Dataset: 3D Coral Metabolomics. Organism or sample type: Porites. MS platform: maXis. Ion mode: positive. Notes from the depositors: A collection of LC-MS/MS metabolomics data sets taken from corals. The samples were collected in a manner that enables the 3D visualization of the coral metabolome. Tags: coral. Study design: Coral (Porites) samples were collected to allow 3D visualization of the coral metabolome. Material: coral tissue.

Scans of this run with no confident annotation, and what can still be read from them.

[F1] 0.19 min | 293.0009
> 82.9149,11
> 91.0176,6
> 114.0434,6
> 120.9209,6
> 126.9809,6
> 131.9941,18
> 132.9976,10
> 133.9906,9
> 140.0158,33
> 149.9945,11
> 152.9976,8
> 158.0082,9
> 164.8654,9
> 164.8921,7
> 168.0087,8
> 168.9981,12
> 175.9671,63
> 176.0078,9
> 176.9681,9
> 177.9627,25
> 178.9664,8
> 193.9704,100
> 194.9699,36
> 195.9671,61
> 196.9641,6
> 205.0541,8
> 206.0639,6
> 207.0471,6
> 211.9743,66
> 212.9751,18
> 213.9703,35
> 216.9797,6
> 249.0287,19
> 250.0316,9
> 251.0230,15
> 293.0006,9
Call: Reads as inorganic or metal-containing ion.

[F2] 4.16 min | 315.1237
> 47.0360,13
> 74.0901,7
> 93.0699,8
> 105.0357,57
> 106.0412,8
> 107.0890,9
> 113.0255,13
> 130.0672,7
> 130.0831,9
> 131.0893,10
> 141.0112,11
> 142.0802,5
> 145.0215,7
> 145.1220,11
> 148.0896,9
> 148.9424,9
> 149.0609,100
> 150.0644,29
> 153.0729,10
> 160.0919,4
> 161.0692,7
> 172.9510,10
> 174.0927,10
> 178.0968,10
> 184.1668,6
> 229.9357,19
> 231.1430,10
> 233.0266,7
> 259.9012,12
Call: Tentatively Diethylene glycol dibenzoate, O=C(OCCOCCOC(=O)c1ccccc1)c1ccccc1 (C18H18O5, [M+H]+). Some main peaks are unassigned, so the spectrum may be mixed.

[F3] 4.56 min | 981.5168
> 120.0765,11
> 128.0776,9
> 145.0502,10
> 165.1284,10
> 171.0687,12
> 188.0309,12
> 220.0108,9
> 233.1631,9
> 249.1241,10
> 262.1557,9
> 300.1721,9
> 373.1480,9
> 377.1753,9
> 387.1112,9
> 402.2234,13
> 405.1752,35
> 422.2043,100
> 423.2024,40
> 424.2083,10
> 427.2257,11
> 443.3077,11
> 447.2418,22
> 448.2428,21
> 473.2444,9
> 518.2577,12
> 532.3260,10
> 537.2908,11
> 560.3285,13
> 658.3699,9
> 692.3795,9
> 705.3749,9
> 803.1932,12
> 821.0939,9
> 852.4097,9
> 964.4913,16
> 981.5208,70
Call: Losses from the precursor: NH3 to 964.4913. Low-mass fragments fit 165.1284 C11H17O+. Formula: undetermined. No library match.
